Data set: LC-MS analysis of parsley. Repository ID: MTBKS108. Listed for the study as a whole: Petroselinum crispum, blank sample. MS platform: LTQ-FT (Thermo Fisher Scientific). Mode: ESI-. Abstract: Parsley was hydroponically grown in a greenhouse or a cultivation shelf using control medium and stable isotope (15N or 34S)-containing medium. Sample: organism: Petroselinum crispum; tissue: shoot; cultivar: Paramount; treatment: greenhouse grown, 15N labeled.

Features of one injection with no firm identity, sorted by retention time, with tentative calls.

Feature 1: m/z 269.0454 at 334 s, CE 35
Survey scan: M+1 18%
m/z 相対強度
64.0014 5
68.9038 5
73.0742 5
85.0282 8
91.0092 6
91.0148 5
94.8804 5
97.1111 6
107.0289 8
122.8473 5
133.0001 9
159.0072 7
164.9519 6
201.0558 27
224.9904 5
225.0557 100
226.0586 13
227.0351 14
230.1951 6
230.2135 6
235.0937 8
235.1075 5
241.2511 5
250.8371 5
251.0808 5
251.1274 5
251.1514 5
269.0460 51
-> C15H9O5-; most likely C15H10O5 as [M-H]-. No structure assigned.
Peak assignments: 269.0460 C15H9O5- precursor; 227.0351 C13H7O4- loss of C2H2O; 225.0557 C14H9O3- loss of CO2
Possible structures for C15H10O5 [M-H]- (probability): 2'-Hydroxydaidzein, O=c1c(-c2ccc(O)cc2O)coc2cc(O)ccc12 23%; 3,5,7-trihydroxy-2-(4-hydroxyphenyl)inden-1-one, O=C1C(c2ccc(O)cc2)=C(O)c2cc(O)cc(O)c21 7%; Rheinanthrone, O=C(O)c1cc(O)c2c(c1)Cc1cccc(O)c1C2=O 7%; 4,5,7-trihydroxy-3-phenylchromen-2-one, O=c1oc2cc(O)cc(O)c2c(O)c1-c1ccccc1 7%; 3-(3,5-dihydroxyphenyl)-7-hydroxychromen-2-one, O=c1oc2cc(O)ccc2cc1-c1cc(O)cc(O)c1 4%; other 52%

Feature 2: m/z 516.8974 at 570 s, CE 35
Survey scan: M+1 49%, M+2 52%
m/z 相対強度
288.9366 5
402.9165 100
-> Likely inorganic or metal-containing ion.

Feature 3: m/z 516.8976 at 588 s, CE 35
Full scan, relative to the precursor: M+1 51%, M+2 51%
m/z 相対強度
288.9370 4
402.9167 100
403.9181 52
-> Likely inorganic or metal-containing ion.

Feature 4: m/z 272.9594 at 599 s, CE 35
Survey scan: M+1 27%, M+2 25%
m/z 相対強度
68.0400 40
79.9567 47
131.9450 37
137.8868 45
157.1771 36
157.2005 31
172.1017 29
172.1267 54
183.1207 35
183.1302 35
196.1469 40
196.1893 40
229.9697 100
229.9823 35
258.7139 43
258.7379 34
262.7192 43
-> Likely inorganic or metal-containing ion. This scan alone may not settle the call.

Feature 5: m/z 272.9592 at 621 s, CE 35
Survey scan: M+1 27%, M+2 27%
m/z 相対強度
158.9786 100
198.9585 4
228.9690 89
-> Likely inorganic or metal-containing ion.

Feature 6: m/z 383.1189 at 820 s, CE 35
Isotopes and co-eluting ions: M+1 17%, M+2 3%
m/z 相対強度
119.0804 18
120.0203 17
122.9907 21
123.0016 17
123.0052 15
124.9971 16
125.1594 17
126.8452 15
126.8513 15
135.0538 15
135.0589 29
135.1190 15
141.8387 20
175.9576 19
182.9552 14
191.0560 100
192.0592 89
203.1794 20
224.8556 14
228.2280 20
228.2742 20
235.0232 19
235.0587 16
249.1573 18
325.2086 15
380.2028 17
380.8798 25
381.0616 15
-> Ion formula probably C14H23O12-. This scan alone may not settle the call. Some main peaks are unassigned, so the spectrum may be mixed.

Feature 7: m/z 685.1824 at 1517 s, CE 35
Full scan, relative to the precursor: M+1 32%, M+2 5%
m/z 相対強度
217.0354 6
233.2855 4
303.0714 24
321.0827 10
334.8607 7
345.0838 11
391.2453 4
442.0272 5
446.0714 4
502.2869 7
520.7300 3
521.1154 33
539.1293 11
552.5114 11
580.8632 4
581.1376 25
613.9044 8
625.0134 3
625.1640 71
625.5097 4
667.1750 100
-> Candidate ion formulas, none certain: C39H29N2O10-, score 0.68. If right, neutral C39H30N2O10, [M-H]-. Under C39H29N2O10-: assigned ions: 667.1750 C39H27N2O9-, 625.1640 C37H25N2O8-, 581.1376 C35H21N2O7-, 521.1154 C33H17N2O5-, 303.0714 C12H15O9-, 217.0354 C8H9O7-.

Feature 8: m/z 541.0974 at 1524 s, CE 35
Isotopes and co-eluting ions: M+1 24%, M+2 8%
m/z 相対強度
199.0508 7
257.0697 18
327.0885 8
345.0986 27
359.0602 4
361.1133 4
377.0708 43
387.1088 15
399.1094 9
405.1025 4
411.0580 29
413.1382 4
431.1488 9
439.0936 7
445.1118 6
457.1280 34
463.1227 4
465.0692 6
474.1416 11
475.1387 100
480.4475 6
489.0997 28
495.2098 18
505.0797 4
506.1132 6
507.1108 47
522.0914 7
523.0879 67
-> Neutral losses: H2O to 523.0879, H2S to 507.1108.
